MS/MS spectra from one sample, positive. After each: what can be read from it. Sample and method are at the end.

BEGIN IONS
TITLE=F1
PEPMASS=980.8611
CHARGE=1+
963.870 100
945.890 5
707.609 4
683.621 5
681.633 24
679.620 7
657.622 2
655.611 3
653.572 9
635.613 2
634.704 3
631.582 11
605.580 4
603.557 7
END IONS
Ion formula probably C63H114NO6+. RT = 71.5 min

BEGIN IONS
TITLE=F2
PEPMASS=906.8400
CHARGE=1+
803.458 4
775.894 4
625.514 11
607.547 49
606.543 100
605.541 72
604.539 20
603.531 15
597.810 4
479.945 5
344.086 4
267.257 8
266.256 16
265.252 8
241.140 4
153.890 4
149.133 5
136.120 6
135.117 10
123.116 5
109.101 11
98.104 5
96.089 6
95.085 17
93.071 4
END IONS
Ion formula probably C57H110NO6+. What was isolated is the M+2 isotope of that ion. (p = 0.68). RT = 70.9 min

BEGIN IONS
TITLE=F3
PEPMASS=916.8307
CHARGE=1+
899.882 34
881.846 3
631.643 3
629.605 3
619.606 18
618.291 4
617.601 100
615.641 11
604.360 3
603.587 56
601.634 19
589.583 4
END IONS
Ion formula probably C58H110NO6+. Some main peaks are unassigned, so the spectrum may be mixed. RT = 71.4 min

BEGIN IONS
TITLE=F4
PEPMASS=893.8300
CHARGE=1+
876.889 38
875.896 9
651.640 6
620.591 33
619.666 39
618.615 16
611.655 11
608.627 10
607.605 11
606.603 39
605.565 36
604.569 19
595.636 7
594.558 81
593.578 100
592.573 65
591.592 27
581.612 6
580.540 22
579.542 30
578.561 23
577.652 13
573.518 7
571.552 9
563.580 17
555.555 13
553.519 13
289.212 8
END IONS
Composition C55H109N2O6+; not identified further. This ion alone may not settle the call. RT = 71.3 min

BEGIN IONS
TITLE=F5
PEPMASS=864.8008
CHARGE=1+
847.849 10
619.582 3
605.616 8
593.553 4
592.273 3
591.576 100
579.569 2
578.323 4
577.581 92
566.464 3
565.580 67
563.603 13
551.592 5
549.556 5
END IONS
Composition C54H106NO6+; not identified further. Likely class: Glycerolipids. This scan alone may not settle the call. (p = 0.98). RT = 71.2 min

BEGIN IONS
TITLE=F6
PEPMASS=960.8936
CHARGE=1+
897.467 5
843.773 6
819.172 6
750.032 6
744.416 8
741.856 5
676.530 12
628.536 7
616.439 6
600.383 5
311.295 100 C20H39O2+
309.279 42 C20H37O2+
304.155 6
115.133 5
100.112 13
END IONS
Ion C61H118NO6+, likely [M+NH4]+ of C61H114O6; structure open. Likely class: Glycerolipids. (p = 0.80). RT = 71.6 min

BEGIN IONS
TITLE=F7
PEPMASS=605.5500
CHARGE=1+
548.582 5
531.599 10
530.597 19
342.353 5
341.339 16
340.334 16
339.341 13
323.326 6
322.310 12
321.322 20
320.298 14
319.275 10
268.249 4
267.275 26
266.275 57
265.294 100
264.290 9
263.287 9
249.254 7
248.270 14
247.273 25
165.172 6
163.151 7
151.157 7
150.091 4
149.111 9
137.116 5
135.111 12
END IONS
Composition C39H73O4+; not identified further. This scan alone may not settle the call. RT = 71.2 min

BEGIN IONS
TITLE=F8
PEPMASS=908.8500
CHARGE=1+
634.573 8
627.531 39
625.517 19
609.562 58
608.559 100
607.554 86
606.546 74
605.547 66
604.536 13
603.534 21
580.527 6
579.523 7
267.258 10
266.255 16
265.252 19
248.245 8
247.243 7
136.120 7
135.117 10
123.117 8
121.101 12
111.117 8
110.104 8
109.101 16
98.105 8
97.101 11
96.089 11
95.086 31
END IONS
Low-mass fragments fit 135.117 C10H15+, 123.117 C9H15+, 121.101 C9H13+, 111.117 C8H15+, 109.101 C8H13+, 97.101 C7H13+, 95.086 C7H11+. RT = 71.6 min

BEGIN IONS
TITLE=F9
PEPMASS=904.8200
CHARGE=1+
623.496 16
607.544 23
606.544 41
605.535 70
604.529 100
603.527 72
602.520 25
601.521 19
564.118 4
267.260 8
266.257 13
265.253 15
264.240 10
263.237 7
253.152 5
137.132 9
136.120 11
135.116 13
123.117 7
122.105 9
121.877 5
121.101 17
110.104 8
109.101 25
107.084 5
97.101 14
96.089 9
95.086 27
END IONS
Ion formula probably C57H108NO6+. What was isolated is the M+2 isotope of that ion. (p = 0.71). RT = 70.3 min

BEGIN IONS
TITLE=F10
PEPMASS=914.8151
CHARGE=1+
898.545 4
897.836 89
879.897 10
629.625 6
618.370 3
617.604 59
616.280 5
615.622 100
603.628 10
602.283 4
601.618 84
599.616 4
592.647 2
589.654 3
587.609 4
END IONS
Ion formula probably C58H108NO6+. RT = 70.6 min

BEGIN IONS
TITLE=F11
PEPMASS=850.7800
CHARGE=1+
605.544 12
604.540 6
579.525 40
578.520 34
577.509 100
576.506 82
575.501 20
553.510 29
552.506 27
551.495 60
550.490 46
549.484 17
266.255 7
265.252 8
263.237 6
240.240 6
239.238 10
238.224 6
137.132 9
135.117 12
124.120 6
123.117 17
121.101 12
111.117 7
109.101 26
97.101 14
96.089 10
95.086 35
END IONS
Ion formula probably C53H102NO6+. What was isolated is the M+2 isotope of that ion. RT = 70.2 min

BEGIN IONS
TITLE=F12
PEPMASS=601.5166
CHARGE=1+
601.519 100 C39H69O4+ precursor
545.493 10 C36H65O3+ (loss of C3H4O)
265.253 22 C18H33O+
263.237 28 C18H31O+
247.242 12 C18H31+
245.226 10 C18H29+
175.148 11 C13H19+
165.164 7 C12H21+
163.148 16 C12H19+
161.132 13 C12H17+
153.127 6 C10H17O+
151.148 11 C11H19+
149.133 25 C11H17+
147.117 13 C11H15+
137.133 17 C10H17+
135.117 45 C10H15+
133.101 14 C10H13+
123.117 36 C9H15+
121.101 51 C9H13+
119.086 9 C9H11+
111.117 13 C8H15+
109.101 65 C8H13+
107.086 25 C8H11+
105.070 7 C8H9+
97.101 31 C7H13+
95.086 99 C7H11+
93.070 25 C7H9+
91.054 9 C7H7+
END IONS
Ion C39H69O4+, likely [M+H-H2O]+ of C39H70O5; structure open. (p = 0.85). RT = 70.5 min

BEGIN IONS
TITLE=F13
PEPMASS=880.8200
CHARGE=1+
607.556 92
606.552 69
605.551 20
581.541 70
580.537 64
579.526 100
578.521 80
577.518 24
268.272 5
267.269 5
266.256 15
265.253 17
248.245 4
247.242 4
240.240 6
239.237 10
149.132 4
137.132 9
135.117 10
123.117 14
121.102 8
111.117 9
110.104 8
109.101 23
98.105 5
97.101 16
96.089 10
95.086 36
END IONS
Low-mass fragments fit 137.132 C10H17+, 135.117 C10H15+, 123.117 C9H15+, 121.102 C9H13+, 111.117 C8H15+, 109.101 C8H13+, 97.101 C7H13+, 95.086 C7H11+. RT = 71.8 min

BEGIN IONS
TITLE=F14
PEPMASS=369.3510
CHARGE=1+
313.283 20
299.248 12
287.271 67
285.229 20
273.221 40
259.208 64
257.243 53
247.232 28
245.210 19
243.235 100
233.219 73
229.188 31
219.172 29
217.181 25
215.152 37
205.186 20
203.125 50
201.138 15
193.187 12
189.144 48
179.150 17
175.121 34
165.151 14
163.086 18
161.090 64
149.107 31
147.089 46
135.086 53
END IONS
Composition C27H45+; not identified further. This scan alone may not settle the call. Some main peaks are unassigned, so the spectrum may be mixed. RT = 71.5 min

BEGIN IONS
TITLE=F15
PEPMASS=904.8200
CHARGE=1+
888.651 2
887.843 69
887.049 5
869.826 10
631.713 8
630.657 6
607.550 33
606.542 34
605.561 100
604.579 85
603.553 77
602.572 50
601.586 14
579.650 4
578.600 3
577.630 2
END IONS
Ion formula probably C57H108NO6+. What was isolated is the M+2 isotope of that ion. RT = 71.3 min

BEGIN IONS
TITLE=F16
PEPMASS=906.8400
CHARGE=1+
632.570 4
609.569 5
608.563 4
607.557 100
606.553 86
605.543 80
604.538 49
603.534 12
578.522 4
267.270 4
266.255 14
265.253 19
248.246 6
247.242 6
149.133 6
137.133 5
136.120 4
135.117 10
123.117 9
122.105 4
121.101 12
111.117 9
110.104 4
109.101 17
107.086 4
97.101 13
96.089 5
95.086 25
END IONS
Ion formula probably C57H110NO6+. What was isolated is the M+2 isotope of that ion. RT = 71.8 min

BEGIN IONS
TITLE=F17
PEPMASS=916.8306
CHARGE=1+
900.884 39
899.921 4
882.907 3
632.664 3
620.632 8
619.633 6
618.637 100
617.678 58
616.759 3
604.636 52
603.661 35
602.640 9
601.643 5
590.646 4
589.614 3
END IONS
Ion formula probably C58H110NO6+. This scan alone may not settle the call. RT = 71.3 min

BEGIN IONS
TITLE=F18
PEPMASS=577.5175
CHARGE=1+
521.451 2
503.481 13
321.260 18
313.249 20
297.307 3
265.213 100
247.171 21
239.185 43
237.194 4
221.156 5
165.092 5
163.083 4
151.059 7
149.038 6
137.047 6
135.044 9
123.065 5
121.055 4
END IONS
Composition C37H69O4+; not identified further. This scan alone may not settle the call. RT = 71.0 min

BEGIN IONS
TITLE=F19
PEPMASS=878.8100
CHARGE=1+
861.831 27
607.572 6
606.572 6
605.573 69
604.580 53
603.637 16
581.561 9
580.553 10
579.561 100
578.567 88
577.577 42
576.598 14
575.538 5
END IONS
Ion formula probably C55H106NO6+. What was isolated is the M+2 isotope of that ion. (p = 0.74). RT = 71.1 min

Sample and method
Source: Mus musculus
Acquired on: LTQ Orbitrap Velos
Preparation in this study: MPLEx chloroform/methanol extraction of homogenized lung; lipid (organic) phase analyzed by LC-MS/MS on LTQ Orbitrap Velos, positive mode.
Treatment: mock infection (PBS)
Method: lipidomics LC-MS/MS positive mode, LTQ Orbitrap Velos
Time: 4 days
Material: lung
Dataset: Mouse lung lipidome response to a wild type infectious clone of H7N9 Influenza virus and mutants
